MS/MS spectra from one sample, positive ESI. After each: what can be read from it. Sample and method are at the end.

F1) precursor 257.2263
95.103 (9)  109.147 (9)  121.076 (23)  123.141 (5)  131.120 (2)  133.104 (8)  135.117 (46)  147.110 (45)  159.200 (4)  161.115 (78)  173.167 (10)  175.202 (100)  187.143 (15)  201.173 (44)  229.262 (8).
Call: The ion is C19H29+. This scan alone may not settle the call. Some main peaks are unassigned, so the spectrum may be mixed. RT 28.6 min.

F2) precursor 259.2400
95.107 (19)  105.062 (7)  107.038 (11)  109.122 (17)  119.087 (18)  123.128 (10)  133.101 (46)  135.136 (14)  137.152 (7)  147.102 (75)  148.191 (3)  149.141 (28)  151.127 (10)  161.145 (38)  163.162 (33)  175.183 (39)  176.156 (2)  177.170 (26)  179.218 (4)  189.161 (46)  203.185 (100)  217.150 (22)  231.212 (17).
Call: By mass alone: 133.101 C10H13+. RT 28.6 min.

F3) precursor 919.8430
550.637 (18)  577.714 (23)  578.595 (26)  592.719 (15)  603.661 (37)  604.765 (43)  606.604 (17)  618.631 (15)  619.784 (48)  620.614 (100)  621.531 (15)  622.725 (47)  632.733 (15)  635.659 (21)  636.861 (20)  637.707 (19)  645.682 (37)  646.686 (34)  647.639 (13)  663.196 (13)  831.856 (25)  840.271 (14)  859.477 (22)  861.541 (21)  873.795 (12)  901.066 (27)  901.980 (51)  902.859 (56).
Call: Tentative composition C57H111N2O6+. Another ion of the same compound would help confirm this. RT 28.8 min.

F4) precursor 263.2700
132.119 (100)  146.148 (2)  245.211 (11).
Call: Tentative composition C14H35N2O2+. This scan alone may not settle the call. Some main peaks are unassigned, so the spectrum may be mixed. RT 29.0 min.

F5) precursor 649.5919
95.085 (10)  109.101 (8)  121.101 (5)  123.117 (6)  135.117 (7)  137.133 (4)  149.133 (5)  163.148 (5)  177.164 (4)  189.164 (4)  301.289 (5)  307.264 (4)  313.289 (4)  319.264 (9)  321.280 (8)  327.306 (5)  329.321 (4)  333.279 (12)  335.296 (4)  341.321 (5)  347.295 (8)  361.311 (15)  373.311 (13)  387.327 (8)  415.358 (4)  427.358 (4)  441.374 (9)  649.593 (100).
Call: Tentative composition C45H77O2+. RT 28.7 min.
Annotated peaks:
- 649.593 = precursor
- 441.374 = C30H49O2+
- 427.358 = C29H47O2+
- 415.358 = C28H47O2+
- 387.327 = C26H43O2+
- 373.311 = C25H41O2+
- 361.311 = C24H41O2+
- 347.295 = C23H39O2+
- 341.321 = C25H41+
- 335.296 = C22H39O2+
- 333.279 = C22H37O2+
- 329.321 = C24H41+
- 327.306 = C24H39+
- 321.280 = C21H37O2+
- 319.264 = C21H35O2+
- 313.289 = C23H37+
- 307.264 = C20H35O2+
- 301.289 = C22H37+
- 189.164 = C14H21+
- 177.164 = C13H21+
- 163.148 = C12H19+
- 149.133 = C11H17+
- 137.133 = C10H17+
- 135.117 = C10H15+
- 123.117 = C9H15+
- 121.101 = C9H13+
- 109.101 = C8H13+
- 95.085 = C7H11+

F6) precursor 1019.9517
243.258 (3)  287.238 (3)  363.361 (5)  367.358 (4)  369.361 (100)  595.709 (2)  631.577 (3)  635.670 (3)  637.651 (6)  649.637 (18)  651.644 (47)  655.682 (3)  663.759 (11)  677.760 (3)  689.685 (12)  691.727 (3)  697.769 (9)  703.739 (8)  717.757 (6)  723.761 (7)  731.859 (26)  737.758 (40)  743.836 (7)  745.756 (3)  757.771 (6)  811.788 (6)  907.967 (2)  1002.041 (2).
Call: Tentative composition C72H123O2+. This scan alone may not settle the call. RT 29.3 min.

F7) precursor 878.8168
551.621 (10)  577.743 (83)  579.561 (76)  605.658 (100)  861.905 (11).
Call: Tentative composition C55H108NO6+. RT 28.8 min.
Annotated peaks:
- 605.658 = C42H85O+

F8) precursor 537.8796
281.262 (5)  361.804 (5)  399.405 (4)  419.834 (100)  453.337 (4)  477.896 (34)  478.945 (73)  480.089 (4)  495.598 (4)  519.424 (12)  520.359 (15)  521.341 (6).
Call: Likely inorganic or metal-containing ion. RT 29.0 min.

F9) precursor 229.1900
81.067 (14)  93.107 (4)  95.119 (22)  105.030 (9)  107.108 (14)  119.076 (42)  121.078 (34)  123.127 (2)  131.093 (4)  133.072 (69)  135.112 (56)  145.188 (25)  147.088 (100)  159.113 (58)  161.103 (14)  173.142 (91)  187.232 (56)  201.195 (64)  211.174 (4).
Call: Losses from the precursor: CO to 201.195. By mass alone: 159.113 C7H15N2O2+, 135.112 C5H15N2O2+. RT 28.7 min.

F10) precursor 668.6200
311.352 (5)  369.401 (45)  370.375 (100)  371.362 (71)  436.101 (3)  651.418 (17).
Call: Tentative composition C41H82NO5+. This scan alone may not settle the call. Some main peaks are unassigned, so the spectrum may be mixed. RT 28.6 min.

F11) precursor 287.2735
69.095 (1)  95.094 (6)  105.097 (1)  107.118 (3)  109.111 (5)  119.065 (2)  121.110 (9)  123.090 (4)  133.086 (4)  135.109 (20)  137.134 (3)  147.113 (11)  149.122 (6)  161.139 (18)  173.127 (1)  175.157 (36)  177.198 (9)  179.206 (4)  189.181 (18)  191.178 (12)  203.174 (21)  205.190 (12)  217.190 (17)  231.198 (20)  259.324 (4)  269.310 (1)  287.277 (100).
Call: Unassigned. RT 28.6 min.

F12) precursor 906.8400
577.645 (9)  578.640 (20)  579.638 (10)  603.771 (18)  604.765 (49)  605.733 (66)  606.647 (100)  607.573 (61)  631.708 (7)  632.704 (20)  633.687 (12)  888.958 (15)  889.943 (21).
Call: Tentative composition C57H110NO6+. What was isolated is the M+2 isotope of that ion. RT 28.8 min.

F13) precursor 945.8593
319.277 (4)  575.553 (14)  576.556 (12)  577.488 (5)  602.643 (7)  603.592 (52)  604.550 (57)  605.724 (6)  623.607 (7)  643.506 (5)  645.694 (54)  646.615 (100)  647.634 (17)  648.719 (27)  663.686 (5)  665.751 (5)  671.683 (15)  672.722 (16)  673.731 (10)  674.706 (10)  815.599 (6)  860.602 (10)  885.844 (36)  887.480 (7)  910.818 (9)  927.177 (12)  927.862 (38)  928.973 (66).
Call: Tentative composition C59H113N2O6+. Another ion of the same compound would help confirm this. RT 29.0 min.

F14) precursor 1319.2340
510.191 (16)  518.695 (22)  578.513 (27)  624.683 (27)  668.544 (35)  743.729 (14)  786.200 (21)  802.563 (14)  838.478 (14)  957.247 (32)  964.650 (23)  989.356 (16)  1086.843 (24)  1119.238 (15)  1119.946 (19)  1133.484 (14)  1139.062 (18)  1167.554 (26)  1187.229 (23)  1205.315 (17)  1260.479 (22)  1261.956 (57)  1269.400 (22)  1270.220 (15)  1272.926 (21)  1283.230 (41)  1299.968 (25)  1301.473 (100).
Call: Tentative composition C90H160NO4+. Another ion of the same compound would help confirm this. RT 29.3 min.

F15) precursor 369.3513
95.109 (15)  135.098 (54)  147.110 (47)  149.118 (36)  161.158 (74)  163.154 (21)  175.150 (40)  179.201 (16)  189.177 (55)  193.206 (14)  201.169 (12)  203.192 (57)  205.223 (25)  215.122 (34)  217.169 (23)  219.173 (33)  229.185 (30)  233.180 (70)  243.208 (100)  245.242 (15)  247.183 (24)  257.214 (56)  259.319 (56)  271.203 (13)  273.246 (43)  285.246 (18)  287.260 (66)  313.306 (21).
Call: The ion is C27H45+. This scan alone may not settle the call. Some main peaks are unassigned, so the spectrum may be mixed. RT 28.6 min.

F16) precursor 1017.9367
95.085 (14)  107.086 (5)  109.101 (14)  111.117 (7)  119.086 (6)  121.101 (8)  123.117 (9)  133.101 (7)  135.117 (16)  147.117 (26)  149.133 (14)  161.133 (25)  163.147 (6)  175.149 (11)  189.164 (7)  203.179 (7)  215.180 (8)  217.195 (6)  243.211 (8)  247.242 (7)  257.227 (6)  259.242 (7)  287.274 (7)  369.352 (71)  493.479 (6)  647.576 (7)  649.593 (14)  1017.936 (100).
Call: By mass alone: 161.133 C12H17+, 149.133 C11H17+, 147.117 C11H15+, 135.117 C10H15+, 133.101 C10H13+, 123.117 C9H15+, 121.101 C9H13+, 119.086 C9H11+, 111.117 C8H15+, 109.101 C8H13+, 107.086 C8H11+, 95.085 C7H11+. RT 28.6 min.

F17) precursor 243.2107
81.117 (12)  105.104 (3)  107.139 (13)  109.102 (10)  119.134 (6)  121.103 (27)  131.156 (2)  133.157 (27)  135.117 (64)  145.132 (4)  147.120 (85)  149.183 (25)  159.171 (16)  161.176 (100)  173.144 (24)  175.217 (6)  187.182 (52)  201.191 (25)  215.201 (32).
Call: The ion is C18H27+. This scan alone may not settle the call. Some main peaks are unassigned, so the spectrum may be mixed. RT 28.6 min.

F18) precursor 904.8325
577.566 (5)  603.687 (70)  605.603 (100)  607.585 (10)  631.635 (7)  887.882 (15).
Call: Tentative composition C57H110NO6+. RT 28.9 min.

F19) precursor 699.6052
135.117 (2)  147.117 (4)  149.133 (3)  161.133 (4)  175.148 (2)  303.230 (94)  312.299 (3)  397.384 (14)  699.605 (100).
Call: Likely SE 29:1/18:2, CCCCCC=CCC=CCCCCCCCC(=O)OC1CCC2(C)C(=CCC3C2CCC2(C)C(C(C)CCC(CC)C(C)C)CCC32)C1 or a close isomer (C47H80O2, [M+Na]+). Class: Steroids and steroid derivatives. RT 29.2 min.
Annotated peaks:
- 699.605 = precursor
- 397.384 = C29H49+
- 303.230 = C18H32NaO2+
- 161.133 = C12H17+
Structure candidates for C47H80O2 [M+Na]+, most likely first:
- SE 29:1/18:2, CCCCCC=CCC=CCCCCCCCC(=O)OC1CCC2(C)C(=CCC3C2CCC2(C)C(C(C)CCC(CC)C(C)C)CCC32)C1: 0.79
- something else: 0.21

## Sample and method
Species: Homo sapiens
Mass spectrometer: LTQ Velos ETD
Material: blood plasma
Clinical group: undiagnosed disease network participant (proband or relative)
Method: LC-MS/MS lipidomics, positive mode
Project: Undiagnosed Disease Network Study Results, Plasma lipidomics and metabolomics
